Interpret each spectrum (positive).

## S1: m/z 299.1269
177.090 | 100 <C11H13O2+ (C7H6O2 lost)>; 105.031 | 42 <C7H5O+ (C11H14O3 lost)>; 178.093 | 32; 123.041 | 18; 257.247 | 13; 179.094 | 9; 255.051 | 6; 161.000 | 5; 238.150 | 5; 106.037 | 5; 157.086 | 5 <C8H13O3+ (C10H6O lost)>; 202.111 | 5; 263.179 | 5; 215.027 | 5; 219.213 | 5; 276.060 | 5; 109.098 | 5; 161.096 | 5 <C11H13O+ (C7H6O3 lost)>
ID: Ion C18H19O4+, likely [M+H]+ of C18H18O4; structure open. A better scan would help confirm this. (p = 0.91). Elutes at 52 s.
Chance of each structure for C18H18O4 [M+H]+: 4-benzoyloxybutyl benzoate, O=C(OCCCCOC(=O)c1ccccc1)c1ccccc1, p=0.15 | 3-benzoyloxybutyl benzoate, CC(CCOC(=O)c1ccccc1)OC(=O)c1ccccc1, p=0.08 | 3-benzoyloxybutan-2-yl benzoate, CC(OC(=O)c1ccccc1)C(C)OC(=O)c1ccccc1, p=0.04 | 2-benzoyloxybutyl benzoate, CCC(COC(=O)c1ccccc1)OC(=O)c1ccccc1, p=0.04 | not listed, p=0.69

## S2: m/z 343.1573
163.074 | 100 <C10H11O2+ (C10H12O3 lost)>; 183.097 | 89; 105.032 | 46 <C7H5O+>; 164.078 | 16; 106.036 | 8; 185.111 | 7; 145.066 | 6 <C10H9O+ (C10H14O4 lost)>; 174.191 | 5; 184.101 | 5; 157.081 | 5; 241.099 | 5 <C19H13+ (CH10O5 lost)>; 182.778 | 4; 211.150 | 4; 240.087 | 4; 190.955 | 4
ID: [M+H]+ of C20H22O5; best candidate, uncertain: Di(propylene glycol) dibenzoate, CC(COCC(C)OC(=O)c1ccccc1)OC(=O)c1ccccc1. Class: Benzene and substituted derivatives. (p = 0.55). Elutes at 81 s.
Chance of each structure for C20H22O5 [M+H]+: Di(propylene glycol) dibenzoate, CC(COCC(C)OC(=O)c1ccccc1)OC(=O)c1ccccc1, p=0.55 | 2-(2-benzoyloxypropoxy)propyl benzoate, CC(COC(=O)c1ccccc1)OCC(C)OC(=O)c1ccccc1, p=0.20 | 3-(3-benzoyloxypropoxy)propyl benzoate, O=C(OCCCOCCCOC(=O)c1ccccc1)c1ccccc1, p=0.06 | 2-(1-benzoyloxypropan-2-yloxy)propyl benzoate, CC(COC(=O)c1ccccc1)OC(C)COC(=O)c1ccccc1, p=0.06 | not listed, p=0.13

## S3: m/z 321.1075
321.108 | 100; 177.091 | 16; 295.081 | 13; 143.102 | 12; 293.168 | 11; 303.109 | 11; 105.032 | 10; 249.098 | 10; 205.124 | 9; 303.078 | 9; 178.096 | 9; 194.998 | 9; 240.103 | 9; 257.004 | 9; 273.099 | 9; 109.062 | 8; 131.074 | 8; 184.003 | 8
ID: Ion formula probably C18H18NaO4+. This ion alone may not settle the call. Elutes at 89 s.

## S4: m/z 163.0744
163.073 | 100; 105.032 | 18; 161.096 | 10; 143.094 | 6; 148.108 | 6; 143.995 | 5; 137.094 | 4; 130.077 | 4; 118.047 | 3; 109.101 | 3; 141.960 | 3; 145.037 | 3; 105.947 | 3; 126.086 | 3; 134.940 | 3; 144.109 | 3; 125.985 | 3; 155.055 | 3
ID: Ion formula probably C10H11O2+. A better scan would help confirm this. Elutes at 90 s.

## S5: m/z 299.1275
177.089 | 100 <C11H13O2+ (C7H6O2 lost)>; 105.032 | 25 <C7H5O+ (C11H14O3 lost)>; 178.094 | 20; 257.247 | 13; 275.255 | 10; 123.044 | 10 <C7H7O2+ (C11H12O2 lost)>; 106.036 | 7; 211.078 | 5; 115.008 | 5; 241.034 | 4; 163.144 | 4; 247.078 | 4; 255.063 | 4 <C15H11O4+ (C3H8 lost)>; 142.164 | 4; 181.160 | 4; 223.975 | 4; 258.252 | 4; 297.126 | 4
ID: Ion C18H19O4+, likely [M+H]+ of C18H18O4; structure open. Class: Benzene and substituted derivatives. A better scan would help confirm this. (p = 0.88). Elutes at 103 s.
Chance of each structure for C18H18O4 [M+H]+: 4-benzoyloxybutyl benzoate, O=C(OCCCCOC(=O)c1ccccc1)c1ccccc1, p=0.14 | 3-benzoyloxybutyl benzoate, CC(CCOC(=O)c1ccccc1)OC(=O)c1ccccc1, p=0.07 | 3-benzoyloxybutan-2-yl benzoate, CC(OC(=O)c1ccccc1)C(C)OC(=O)c1ccccc1, p=0.04 | 2-benzoyloxybutyl benzoate, CCC(COC(=O)c1ccccc1)OC(=O)c1ccccc1, p=0.04 | not listed, p=0.71

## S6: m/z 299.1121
177.090 | 100 <C11H13O2+ (C3H6O5 lost)>; 105.032 | 48 <C7H5O+ (C7H14O6 lost)>; 223.052 | 29; 259.063 | 26; 251.088 | 22 <C13H15O5+ (CH4O2 lost)>; 268.068 | 22; 185.080 | 21 <C9H13O4+ (C5H6O3 lost)>; 178.092 | 19; 209.081 | 19 <C11H13O4+ (C3H6O3 lost)>; 257.243 | 16; 232.054 | 14; 297.127 | 14; 193.079 | 12; 263.094 | 12; 123.042 | 11 <C7H7O2+ (C7H12O5 lost)>; 219.095 | 11; 115.050 | 11; 194.052 | 11
ID: Ion formula probably C14H19O7+. This ion alone may not settle the call. (p = 0.85). Elutes at 135 s.

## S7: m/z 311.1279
237.090 | 100 <C16H13O2+ (C3H6O2 lost)>; 311.126 | 49 <C19H19O4+ precursor>; 293.115 | 42 <C19H17O3+ (H2O lost)>; 211.074 | 36 <C14H11O2+ (C5H8O2 lost)>; 241.082 | 27 <C15H13O3+ (C4H6O lost)>; 275.103 | 23 <C19H15O2+ (2 H2O lost)>; 189.068 | 22 <C15H9+ (C4H10O4 lost)>; 309.166 | 20; 191.085 | 20 <C15H11+ (C4H8O4 lost)>; 238.092 | 19; 291.158 | 18; 212.076 | 18; 249.089 | 12 <C17H13O2+ (C2H6O2 lost)>; 294.118 | 12; 258.098 | 11; 225.088 | 11 <C15H13O2+ (C4H6O2 lost)>; 309.126 | 11; 153.068 | 11 <C12H9+ (C7H10O4 lost)>
ID: Ion C19H19O4+, likely [M+H]+ of C19H18O4; structure open. (p = 0.87). Elutes at 179 s.
Chance of each structure for C19H18O4 [M+H]+: O=C1CCc2ccc(O)c(c2)-c2cc(ccc2O)CCC2OC12, p=0.09 | O=C1C=CC(O)Cc2ccc(O)c(c2)-c2cc(ccc2O)CC1, p=0.05 | O=C1Cc2ccc(O)c(c2)-c2cc(ccc2O)CCCC2OC12, p=0.05 | O=C1C=CCCc2ccc(O)c(c2)-c2cc(ccc2O)CC1O, p=0.04 | not listed, p=0.77

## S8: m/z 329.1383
311.127 | 100 <C19H19O4+ (H2O lost)>; 237.090 | 58 <C16H13O2+ (C3H8O3 lost)>; 275.103 | 45 <C19H15O2+ (3 H2O lost)>; 293.114 | 40 <C19H17O3+ (2 H2O lost)>; 211.075 | 37 <C14H11O2+ (C5H10O3 lost)>; 291.101 | 31; 149.058 | 30 <C9H9O2+ (C10H12O3 lost)>; 219.077 | 28 <C16H11O+ (C3H10O4 lost)>; 312.128 | 28; 194.070 | 22; 241.085 | 20 <C15H13O3+ (C4H8O2 lost)>; 165.067 | 19 <C13H9+ (C6H12O5 lost)>; 190.075 | 14; 249.089 | 14 <C17H13O2+ (C2H8O3 lost)>; 251.106 | 13 <C17H15O2+ (C2H6O3 lost)>; 189.068 | 13; 195.080 | 13 <C14H11O+ (C5H10O4 lost)>; 238.094 | 13
ID: Ion C19H21O5+, likely [M+H]+ of C19H20O5; structure open. (p = 0.78). Elutes at 179 s.

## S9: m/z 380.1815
248.135 | 100; 171.099 | 92 <C9H15O3+>; 189.109 | 92; 172.102 | 48; 190.113 | 27; 150.064 | 22 <C7H8N3O+>; 125.095 | 17 <C8H13O+>; 249.138 | 16; 153.085 | 15 <C4H13N2O4+>; 378.154 | 11; 147.079 | 11 <C10H11O+>; 195.101 | 11 <C11H15O3+ (C7H11N3O3 lost)>; 97.100 | 10 <C7H13+>; 187.069 | 10 <C7H11N2O4+ (C11H15NO2 lost)>; 352.123 | 10; 199.092 | 10 <C5H15N2O6+ (C13H11N lost)>; 95.045 | 9; 107.088 | 9
ID: Ion C18H26N3O6+, likely [M+H]+ of C18H25N3O6; structure open. (p = 0.70). Elutes at 182 s.
Chance of each structure for C18H25N3O6 [M+H]+: CCCCCC(=O)Cc1cnc2ccn(C3OC(CO)C(O)C3O)c(=O)n12, p=0.52 | not listed, p=0.48

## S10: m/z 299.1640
177.089 | 100 <C11H13O2+ (C8H10O lost)>; 107.047 | 48 <C7H7O+ (C12H16O2 lost)>; 267.161 | 26; 105.031 | 24 <C7H5O+ (C12H18O2 lost)>; 133.062 | 20; 178.091 | 20; 209.118 | 20 <C12H17O3+ (C7H6 lost)>; 257.250 | 16; 249.149 | 16 <C15H21O3+ (C4H2 lost)>; 153.088 | 13; 297.174 | 13; 108.050 | 12; 187.111 | 12 <C13H15O+ (C6H8O2 lost)>; 245.151 | 11 <C16H21O2+ (C3H2O lost)>; 263.157 | 10; 155.106 | 10 <C9H15O2+ (C10H8O lost)>; 281.121 | 10; 254.150 | 9
ID: Ion formula probably C19H23O3+. (p = 0.59). Elutes at 187 s.

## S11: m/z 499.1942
499.192 | 100 <C25H32NaO9+ precursor>; 337.101 | 14 <C18H18NaO5+ (C7H14O4 lost)>; 497.171 | 12; 496.187 | 11; 181.046 | 8 <C7H10NaO4+>; 497.248 | 8; 229.050 | 8 <C13H9O4+>; 331.116 | 7; 338.100 | 6; 247.064 | 6; 488.201 | 6; 298.140 | 6; 465.270 | 5; 496.243 | 5; 177.059 | 5; 238.061 | 5; 243.134 | 5; 151.031 | 5
ID: [M+Na]+ of C25H32O9; probably O=C(CCc1ccc(O)cc1)CC(CCc1ccc(O)cc1)OC1OC(CO)C(O)C(O)C1O or a near isomer. This ion alone may not settle the call. (p = 0.70). Elutes at 191 s.

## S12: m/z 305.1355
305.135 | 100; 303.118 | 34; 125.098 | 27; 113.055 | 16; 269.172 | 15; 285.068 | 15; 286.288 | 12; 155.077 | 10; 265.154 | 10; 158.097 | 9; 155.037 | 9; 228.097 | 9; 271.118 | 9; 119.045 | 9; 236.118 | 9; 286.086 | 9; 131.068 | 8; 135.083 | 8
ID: Ion formula probably C15H22NaO5+. This ion alone may not settle the call. Elutes at 198 s.

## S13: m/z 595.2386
151.039 | 100 <C8H7O3+>; 265.139 | 54 <C15H21O4+>; 365.135 | 48; 313.090 | 27 <C14H17O8+>; 367.207 | 24; 366.137 | 22; 365.185 | 21 <C27H25O+>; 145.088 | 20; 251.161 | 20 <C15H23O3+>; 295.078 | 16 <C14H15O7+>; 143.104 | 16 <C8H15O2+>; 277.175 | 15; 319.145 | 15 <C25H19+>; 593.266 | 15; 169.051 | 14; 125.059 | 14 <C7H9O2+>; 152.044 | 12; 283.150 | 12 <C15H23O5+>
ID: Ion formula probably C29H39O13+. A better scan would help confirm this. (p = 0.68). Elutes at 199 s.
Chance of each structure for C29H38O13 [M+H]+: COc1cc(C(=O)OCC2OC(OC3CC4(C)COC(C)(C3)C4(O)C=CC(C)=CC(=O)O)C(O)C(O)C2O)ccc1O, p=0.24 | not listed, p=0.76

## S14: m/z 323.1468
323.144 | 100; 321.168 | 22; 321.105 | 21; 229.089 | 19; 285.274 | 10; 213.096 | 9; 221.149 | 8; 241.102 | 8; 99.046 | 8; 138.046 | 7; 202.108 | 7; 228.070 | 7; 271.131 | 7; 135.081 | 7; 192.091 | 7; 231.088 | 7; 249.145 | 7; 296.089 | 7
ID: Ion formula probably C15H24NaO6+. This spectrum alone may not be enough to confirm it. Elutes at 206 s.

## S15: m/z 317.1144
149.059 | 100 <C9H9O2+ (C10H9NaO lost)>; 317.114 | 93 <C19H18NaO3+ precursor>; 177.090 | 56 <C11H13O2+ (C8H5NaO lost)>; 105.032 | 30; 249.028 | 14; 107.047 | 13; 178.095 | 13; 150.062 | 12; 299.150 | 11; 315.216 | 9; 299.123 | 8; 315.173 | 7; 260.095 | 7; 281.138 | 6; 106.035 | 6; 176.039 | 6; 125.019 | 6 <C4H6NaO3+ (C15H12 lost)>; 196.099 | 6
ID: Ion formula probably C19H18NaO3+. This ion alone may not settle the call. (p = 0.70). Elutes at 213 s.

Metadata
Organism or sample type: Homo sapiens
Acquired on: maXis
Preparation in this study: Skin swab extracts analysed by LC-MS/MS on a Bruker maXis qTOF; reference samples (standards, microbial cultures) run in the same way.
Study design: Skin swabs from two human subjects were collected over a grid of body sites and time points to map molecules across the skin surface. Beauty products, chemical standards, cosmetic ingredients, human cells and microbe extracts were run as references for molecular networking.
Material: skin swab
Dataset: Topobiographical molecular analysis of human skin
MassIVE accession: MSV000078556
